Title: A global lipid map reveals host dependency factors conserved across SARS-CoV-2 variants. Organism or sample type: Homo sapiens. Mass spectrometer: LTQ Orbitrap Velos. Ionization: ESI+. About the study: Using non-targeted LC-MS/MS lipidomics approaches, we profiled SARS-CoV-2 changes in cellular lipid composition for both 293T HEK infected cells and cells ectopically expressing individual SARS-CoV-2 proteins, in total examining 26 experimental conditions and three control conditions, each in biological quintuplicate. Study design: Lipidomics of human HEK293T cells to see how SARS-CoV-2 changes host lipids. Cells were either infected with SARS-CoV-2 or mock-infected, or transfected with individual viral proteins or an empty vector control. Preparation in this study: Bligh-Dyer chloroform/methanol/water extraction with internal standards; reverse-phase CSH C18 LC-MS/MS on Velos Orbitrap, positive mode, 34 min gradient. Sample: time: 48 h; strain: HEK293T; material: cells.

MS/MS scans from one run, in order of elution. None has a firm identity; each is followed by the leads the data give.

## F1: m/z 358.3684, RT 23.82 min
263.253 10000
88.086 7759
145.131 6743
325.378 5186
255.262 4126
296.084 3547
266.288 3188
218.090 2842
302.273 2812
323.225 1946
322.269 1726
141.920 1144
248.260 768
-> Best ion formula, uncertain: C22H48NO2+. A better scan would help confirm this. Much of the strong signal is not assigned to this ion.

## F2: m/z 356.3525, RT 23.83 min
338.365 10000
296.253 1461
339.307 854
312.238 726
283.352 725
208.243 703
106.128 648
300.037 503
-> Ion formula C22H46NO2+; adduct and structure open. Much of the strong signal is not assigned to this ion.

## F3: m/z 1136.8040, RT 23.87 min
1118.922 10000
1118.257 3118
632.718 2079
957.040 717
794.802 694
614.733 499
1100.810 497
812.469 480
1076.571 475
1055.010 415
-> Best ion formula, uncertain: C60H114NO18+. A better scan would help confirm this. Much of the strong signal is not assigned to this ion.

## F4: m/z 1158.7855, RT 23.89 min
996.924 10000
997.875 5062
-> Best ion formula, uncertain: C60H113NNaO18+. This ion alone may not settle the call.

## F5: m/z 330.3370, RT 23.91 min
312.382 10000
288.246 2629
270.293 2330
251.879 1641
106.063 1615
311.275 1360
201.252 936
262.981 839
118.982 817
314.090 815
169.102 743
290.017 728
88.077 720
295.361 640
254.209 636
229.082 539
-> Best ion formula, uncertain: C20H44NO2+. Much of the strong signal is not assigned to this ion.

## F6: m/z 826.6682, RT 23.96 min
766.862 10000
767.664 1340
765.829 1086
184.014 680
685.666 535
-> Best ion formula, uncertain: C48H93NO7P+. A better scan would help confirm this. Much of the strong signal is not assigned to this ion.

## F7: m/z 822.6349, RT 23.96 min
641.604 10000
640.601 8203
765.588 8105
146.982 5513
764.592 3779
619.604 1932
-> Best ion formula, uncertain: C46H90NNaO7P+. Likely class: Glycerophospholipids. A better scan would help confirm this. (p = 0.82).
Peak assignments: 764.592 = C43H84NNaO6P+ loss of C3H6O; 619.604 = C41H79O3+; 146.982 = C2H5NaO4P+

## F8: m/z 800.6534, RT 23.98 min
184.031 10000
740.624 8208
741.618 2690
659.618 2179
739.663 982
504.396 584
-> Probably PC O-38:2, C46H90NO7P, as [M+H]+. A better scan would help confirm this. (p = 0.76).
Peak assignments: 741.618 = C44H86O6P+ loss of C2H5NO

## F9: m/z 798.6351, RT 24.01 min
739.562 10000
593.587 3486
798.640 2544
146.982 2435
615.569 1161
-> Probably PC O-36:0, C44H90NO7P, as [M+Na]+. (p = 0.76).
Peak assignments: 798.640 = C44H90NNaO7P+ precursor; 739.562 = C41H81NaO7P+ loss of C3H9N; 615.569 = C39H76NaO3+; 593.587 = C39H77O3+; 146.982 = C2H5NaO4P+

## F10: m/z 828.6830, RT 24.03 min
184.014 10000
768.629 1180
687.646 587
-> Likely formula C48H94NO7P ([M+H]+, ion C48H95NO7P+). A better scan would help confirm this. (p = 0.74).
Peak assignments: 768.629 = C45H87NO6P+ loss of C3H8O

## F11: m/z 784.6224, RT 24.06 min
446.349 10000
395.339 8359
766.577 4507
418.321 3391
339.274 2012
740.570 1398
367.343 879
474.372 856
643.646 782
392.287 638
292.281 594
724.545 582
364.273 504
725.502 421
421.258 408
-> Best ion formula, uncertain: C45H87NO7P+. A better scan would help confirm this.

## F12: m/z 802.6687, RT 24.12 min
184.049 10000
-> Best ion formula, uncertain: C46H93NO7P+. Likely class: Glycerophospholipids. A better scan would help confirm this. (p = 0.82)

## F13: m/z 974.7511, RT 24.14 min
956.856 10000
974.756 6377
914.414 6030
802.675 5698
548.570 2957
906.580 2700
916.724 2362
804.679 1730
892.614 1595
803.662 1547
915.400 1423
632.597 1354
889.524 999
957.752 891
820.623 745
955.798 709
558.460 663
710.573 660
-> Best ion formula, uncertain: C54H104NO13+. A better scan would help confirm this.

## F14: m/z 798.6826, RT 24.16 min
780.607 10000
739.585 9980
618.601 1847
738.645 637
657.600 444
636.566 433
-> Best ion formula, uncertain: C47H92NO8+. A better scan would help confirm this. Much of the strong signal is not assigned to this ion.

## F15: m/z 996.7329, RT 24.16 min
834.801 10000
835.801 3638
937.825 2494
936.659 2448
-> Best ion formula, uncertain: C54H103NNaO13+. A better scan would help confirm this.

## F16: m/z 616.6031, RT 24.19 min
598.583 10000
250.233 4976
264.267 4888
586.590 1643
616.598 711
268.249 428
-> Best ion formula, uncertain: C41H78NO2+. Much of the strong signal is not assigned to this ion.

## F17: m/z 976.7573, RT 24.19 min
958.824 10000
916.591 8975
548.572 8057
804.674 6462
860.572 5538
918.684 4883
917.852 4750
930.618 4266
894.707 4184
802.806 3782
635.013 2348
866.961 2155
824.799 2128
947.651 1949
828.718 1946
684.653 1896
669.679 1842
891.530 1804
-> Best ion formula, uncertain: C54H104NO13+. What was isolated is the M+2 isotope of that ion.

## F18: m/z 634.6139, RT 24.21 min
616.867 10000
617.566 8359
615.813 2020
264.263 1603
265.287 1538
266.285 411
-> Best ion formula, uncertain: C41H80NO3+. Much of the strong signal is not assigned to this ion.

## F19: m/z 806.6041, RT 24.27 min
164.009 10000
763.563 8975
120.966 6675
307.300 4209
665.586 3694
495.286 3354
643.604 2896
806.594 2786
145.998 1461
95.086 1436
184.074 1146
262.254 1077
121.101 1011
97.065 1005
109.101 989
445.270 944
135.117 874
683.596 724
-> Best ion formula, uncertain: C45H86NNaO7P+. Likely class: Glycerophospholipids. (p = 0.65).
Peak assignments: 763.563 = C43H81NaO7P+ loss of C2H5N; 683.596 = C43H80NaO4+; 643.604 = C43H79O3+; 495.286 = C25H45NaO6P+; 445.270 = C21H43NaO6P+; 307.300 = C21H39O+; 262.254 = C18H32N+; 164.009 = C2H8NNaO4P+; 145.998 = C2H6NNaO3P+; 135.117 = C10H15+; 121.101 = C9H13+; 109.101 = C8H13+; 97.065 = C6H9O+; 95.086 = C7H11+

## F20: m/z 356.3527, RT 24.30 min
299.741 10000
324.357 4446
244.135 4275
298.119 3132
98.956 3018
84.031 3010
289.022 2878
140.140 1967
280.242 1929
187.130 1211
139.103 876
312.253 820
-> Best ion formula, uncertain: C22H46NO2+. Much of the strong signal is not assigned to this ion.

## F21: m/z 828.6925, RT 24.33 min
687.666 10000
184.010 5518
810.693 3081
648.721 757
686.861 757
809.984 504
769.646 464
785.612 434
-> Probably HexCer 42:0;O4, C48H95NO10, as [M+H-H2O]+. A better scan would help confirm this. (p = 0.71).
Peak assignments: 687.666 = C46H87O3+; 184.010 = C3H6NO8+

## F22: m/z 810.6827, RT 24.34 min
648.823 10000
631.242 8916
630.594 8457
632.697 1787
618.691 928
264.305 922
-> Best ion formula, uncertain: C48H92NO8+. Much of the strong signal is not assigned to this ion.

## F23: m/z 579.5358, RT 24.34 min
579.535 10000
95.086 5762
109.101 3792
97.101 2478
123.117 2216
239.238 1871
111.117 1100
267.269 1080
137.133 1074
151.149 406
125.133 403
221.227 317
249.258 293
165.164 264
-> Best ion formula, uncertain: C37H71O4+.
Peak assignments: 579.535 = C37H71O4+ precursor; 267.269 = C18H35O+; 249.258 = C18H33+; 239.238 = C16H31O+; 221.227 = C16H29+; 165.164 = C12H21+; 151.149 = C11H19+; 137.133 = C10H17+; 125.133 = C9H17+; 123.117 = C9H15+; 111.117 = C8H15+; 109.101 = C8H13+; 97.101 = C7H13+; 95.086 = C7H11+

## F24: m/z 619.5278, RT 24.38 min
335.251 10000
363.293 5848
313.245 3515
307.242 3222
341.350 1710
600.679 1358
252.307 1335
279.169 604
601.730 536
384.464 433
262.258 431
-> Best ion formula, uncertain: C37H72NaO5+. This ion alone may not settle the call.

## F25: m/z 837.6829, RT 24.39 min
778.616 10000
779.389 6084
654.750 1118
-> Ion formula C47H95N2NaO6P+; adduct and structure open. A better scan would help confirm this.
